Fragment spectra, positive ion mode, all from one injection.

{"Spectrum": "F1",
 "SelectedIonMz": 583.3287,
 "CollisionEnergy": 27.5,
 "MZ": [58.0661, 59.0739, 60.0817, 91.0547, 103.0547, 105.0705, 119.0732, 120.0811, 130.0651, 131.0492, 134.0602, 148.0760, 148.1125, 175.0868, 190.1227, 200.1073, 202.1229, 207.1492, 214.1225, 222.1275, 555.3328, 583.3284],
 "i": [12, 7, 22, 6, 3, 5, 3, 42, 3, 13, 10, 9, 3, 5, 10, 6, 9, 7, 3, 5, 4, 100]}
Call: Small ions: 148.1125 C10H14N+, 130.0651 C9H8N+, 120.0811 C8H10N+, 105.0705 C8H9+, 103.0547 C8H7+, 91.0547 C7H7+. No formula scored well. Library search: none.

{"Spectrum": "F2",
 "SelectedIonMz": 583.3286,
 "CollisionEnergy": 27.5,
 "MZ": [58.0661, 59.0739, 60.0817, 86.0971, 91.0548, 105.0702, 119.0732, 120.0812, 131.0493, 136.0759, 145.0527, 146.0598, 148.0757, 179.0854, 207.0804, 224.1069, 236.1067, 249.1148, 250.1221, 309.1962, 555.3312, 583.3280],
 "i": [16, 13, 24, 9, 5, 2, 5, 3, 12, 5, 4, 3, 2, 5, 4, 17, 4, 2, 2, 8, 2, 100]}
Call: Small ions: 136.0759 C8H10NO+, 120.0812 C8H10N+, 105.0702 C8H9+, 91.0548 C7H7+, 86.0971 C5H12N+. No formula scored well. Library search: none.

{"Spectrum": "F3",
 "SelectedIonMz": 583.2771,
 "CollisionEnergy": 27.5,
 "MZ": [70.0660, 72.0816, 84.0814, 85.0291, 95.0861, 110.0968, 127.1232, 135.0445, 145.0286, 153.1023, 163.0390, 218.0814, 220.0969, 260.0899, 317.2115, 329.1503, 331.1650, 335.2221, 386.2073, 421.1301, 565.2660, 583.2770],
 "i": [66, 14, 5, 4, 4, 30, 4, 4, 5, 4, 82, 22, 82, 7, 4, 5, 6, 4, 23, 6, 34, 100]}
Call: Neutral losses: H2O to 565.2660. Small ions: 110.0968 C7H12N+, 84.0814 C5H10N+. No formula scored well. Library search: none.

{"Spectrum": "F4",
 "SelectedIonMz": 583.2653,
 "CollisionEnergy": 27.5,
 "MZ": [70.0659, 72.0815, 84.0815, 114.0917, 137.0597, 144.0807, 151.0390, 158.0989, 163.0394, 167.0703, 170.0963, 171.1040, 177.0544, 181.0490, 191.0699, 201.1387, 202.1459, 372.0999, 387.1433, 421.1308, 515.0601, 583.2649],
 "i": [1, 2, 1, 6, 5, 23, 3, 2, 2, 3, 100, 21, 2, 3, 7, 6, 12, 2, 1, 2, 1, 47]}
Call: Small ions: 170.0963 C12H12N+, 144.0807 C10H10N+, 114.0917 C6H12NO+. No formula scored well. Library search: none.

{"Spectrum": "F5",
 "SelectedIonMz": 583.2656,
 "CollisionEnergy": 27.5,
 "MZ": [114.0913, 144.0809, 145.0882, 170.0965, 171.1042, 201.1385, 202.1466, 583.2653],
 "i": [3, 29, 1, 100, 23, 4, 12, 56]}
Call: Small ions: 170.0965 C12H12N+, 144.0809 C10H10N+. Ranked ion formulas (unconfirmed): C31H39N2O9+, score 0.35. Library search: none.

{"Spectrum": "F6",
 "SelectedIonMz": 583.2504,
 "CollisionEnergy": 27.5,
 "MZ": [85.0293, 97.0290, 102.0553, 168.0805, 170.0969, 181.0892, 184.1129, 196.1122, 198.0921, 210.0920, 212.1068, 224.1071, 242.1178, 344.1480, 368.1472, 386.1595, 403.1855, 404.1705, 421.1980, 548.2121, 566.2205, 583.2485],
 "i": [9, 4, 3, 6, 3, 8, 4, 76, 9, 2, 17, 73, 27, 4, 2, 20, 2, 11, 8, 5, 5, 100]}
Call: Neutral losses: C6H10O5 to 421.1980. Ranked ion formulas (unconfirmed): C27H39N2O12+, score 0.57. Under C27H39N2O12+: fragment formulas: 548.2121 C27H34NO11+, 421.1980 C21H29N2O7+, 404.1705 C21H26NO7+, 386.1595 C21H24NO6+, 242.1178 C15H16NO2+, 224.1071 C15H14NO+, 212.1068 C14H14NO+, 198.0921 C13H12NO+, 196.1122 C14H14N+, 184.1129 C13H14N+, 168.0805 C12H10N+, 97.0290 C5H5O2+, 85.0293 C4H5O2+. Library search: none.

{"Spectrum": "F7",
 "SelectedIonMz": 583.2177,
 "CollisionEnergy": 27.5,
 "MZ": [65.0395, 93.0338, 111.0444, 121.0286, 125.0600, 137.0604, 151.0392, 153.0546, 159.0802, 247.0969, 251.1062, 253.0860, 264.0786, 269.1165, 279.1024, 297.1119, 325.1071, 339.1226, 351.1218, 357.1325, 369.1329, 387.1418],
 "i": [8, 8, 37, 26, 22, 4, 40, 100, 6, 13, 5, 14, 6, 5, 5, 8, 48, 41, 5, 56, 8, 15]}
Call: Tentative composition C31H35O11+.
Peaks: 65.0395: C5H5+ | 93.0338: C6H5O+ | 111.0444: C6H7O2+ | 121.0286: C7H5O2+ | 125.0600: C7H9O2+ | 137.0604: C8H9O2+ | 151.0392: C8H7O3+ | 153.0546: C8H9O3+ | 159.0802: C11H11O+ | 247.0969: C14H15O4+ | 251.1062: C17H15O2+ | 253.0860: C16H13O3+ | 279.1024: C18H15O3+ | 297.1119: C18H17O4+ | 325.1071: C19H17O5+ | 339.1226: C20H19O5+ | 369.1329: C21H21O6+

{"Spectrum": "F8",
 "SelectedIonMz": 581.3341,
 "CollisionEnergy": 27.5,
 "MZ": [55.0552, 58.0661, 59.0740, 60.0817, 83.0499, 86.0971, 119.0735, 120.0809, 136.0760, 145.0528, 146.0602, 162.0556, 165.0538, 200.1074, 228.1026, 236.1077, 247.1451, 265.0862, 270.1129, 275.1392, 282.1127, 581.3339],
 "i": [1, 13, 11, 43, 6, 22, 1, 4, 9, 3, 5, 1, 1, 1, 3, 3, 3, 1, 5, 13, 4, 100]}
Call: Small ions: 136.0760 C8H10NO+, 120.0809 C8H10N+, 86.0971 C5H12N+. No formula scored well. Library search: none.

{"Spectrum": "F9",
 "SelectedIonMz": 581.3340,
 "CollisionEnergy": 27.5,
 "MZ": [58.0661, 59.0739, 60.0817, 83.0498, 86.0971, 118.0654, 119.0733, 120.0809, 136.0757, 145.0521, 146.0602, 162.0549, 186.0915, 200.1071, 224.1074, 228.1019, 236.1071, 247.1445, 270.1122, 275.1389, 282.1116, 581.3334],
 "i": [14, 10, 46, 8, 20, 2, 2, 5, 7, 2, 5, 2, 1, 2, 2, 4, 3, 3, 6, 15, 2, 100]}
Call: Small ions: 136.0757 C8H10NO+, 120.0809 C8H10N+, 86.0971 C5H12N+, 83.0498 C5H7O+. No formula scored well. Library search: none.

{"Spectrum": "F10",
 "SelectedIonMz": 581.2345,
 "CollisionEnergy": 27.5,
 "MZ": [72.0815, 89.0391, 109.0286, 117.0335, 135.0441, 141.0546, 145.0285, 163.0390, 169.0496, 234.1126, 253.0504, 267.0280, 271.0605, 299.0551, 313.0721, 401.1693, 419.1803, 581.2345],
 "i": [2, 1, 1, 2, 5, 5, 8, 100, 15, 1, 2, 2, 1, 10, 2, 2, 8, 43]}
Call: Ranked ion formulas (unconfirmed): C27H37N2O12+, score 0.51. Under C27H37N2O12+: fragments: 299.0551 C16H11O6+, 169.0496 C8H9O4+, 163.0390 C9H7O3+, 145.0285 C9H5O2+, 141.0546 C7H9O3+, 135.0441 C8H7O2+. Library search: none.

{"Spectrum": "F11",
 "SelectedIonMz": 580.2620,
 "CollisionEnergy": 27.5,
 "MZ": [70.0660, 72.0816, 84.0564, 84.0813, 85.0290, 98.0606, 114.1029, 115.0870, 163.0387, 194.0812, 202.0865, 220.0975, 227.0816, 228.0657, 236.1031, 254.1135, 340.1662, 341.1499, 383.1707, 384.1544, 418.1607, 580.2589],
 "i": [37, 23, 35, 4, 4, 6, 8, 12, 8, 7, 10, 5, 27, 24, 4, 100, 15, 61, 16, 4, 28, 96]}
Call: Small ions: 115.0870 C5H11N2O+, 114.1029 C5H12N3+, 98.0606 C5H8NO+. No formula scored well. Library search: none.

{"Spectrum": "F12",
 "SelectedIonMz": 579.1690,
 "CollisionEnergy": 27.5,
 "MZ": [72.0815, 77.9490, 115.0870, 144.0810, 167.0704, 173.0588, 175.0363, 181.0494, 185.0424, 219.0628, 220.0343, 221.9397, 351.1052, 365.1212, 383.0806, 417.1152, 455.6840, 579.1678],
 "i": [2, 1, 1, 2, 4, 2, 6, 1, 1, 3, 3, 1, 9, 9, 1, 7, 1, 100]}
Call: Tentative composition C25H32NaO14+.
Peaks: 167.0704: C9H11O3+ | 175.0363: C8H8NaO3+ | 181.0494: C9H9O4+ | 185.0424: C6H10NaO5+ | 219.0628: C10H12NaO4+ | 220.0343: C9H9NaO5+• | 351.1052: C15H20NaO8+ | 365.1212: C16H22NaO8+ | 383.0806: C11H20NaO13+ | 417.1152: C19H22NaO9+ | 579.1678: C25H32NaO14+ (precursor)

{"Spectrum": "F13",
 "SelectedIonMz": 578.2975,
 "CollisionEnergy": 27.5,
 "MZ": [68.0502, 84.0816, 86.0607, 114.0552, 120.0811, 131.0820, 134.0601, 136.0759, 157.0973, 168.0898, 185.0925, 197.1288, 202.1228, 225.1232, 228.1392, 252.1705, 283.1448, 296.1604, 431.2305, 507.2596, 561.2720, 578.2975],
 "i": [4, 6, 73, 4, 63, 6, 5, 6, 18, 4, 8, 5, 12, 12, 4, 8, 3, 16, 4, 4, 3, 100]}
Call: C31H40N5O6+; most likely C31H39N5O6 as [M+H]+. No structure assigned.
Peaks: 68.0502: C4H6N+ | 84.0816: C5H10N+ | 86.0607: C4H8NO+ | 114.0552: C5H8NO2+ | 120.0811: C8H10N+ | 131.0820: C5H11N2O2+ | 134.0601: C8H8NO+ | 136.0759: C8H10NO+ | 157.0973: C7H13N2O2+ | 185.0925: C8H13N2O3+ | 197.1288: C10H17N2O2+ | 202.1228: C13H16NO+ | 225.1232: C11H17N2O3+ | 228.1392: C15H18NO+ | 252.1705: C13H22N3O2+ | 283.1448: C17H19N2O2+ | 296.1604: C14H22N3O4+ | 431.2305: C22H31N4O5+ | 507.2596: C28H35N4O5+ | 561.2720: C31H37N4O6+ | 578.2975: C31H40N5O6+ (precursor)

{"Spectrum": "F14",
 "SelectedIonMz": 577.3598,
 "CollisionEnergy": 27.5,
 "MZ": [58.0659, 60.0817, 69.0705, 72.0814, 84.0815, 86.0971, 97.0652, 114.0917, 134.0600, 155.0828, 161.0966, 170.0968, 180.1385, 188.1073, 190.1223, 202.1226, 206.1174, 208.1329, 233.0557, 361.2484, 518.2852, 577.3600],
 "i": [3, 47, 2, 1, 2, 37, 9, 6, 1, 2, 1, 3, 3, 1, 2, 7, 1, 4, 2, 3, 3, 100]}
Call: Small ions: 170.0968 C12H12N+, 114.0917 C6H12NO+, 97.0652 C6H9O+, 86.0971 C5H12N+, 84.0815 C5H10N+. No formula scored well. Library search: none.

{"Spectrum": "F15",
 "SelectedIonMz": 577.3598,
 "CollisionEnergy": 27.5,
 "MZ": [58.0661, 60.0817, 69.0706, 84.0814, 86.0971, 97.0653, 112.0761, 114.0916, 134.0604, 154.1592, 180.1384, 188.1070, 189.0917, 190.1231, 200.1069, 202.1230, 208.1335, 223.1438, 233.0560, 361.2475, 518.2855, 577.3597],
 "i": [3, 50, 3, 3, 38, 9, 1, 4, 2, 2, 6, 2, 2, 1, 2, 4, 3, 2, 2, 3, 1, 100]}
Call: Small ions: 114.0916 C6H12NO+, 97.0653 C6H9O+, 86.0971 C5H12N+, 84.0814 C5H10N+. No formula scored well. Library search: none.

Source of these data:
Species named by the depositors: Selaginella moellendorffii
MS platform: Q Exactive
Dataset: Reference metabolome of Selaginella moellendorffii, several tissues, redundant spectra removed
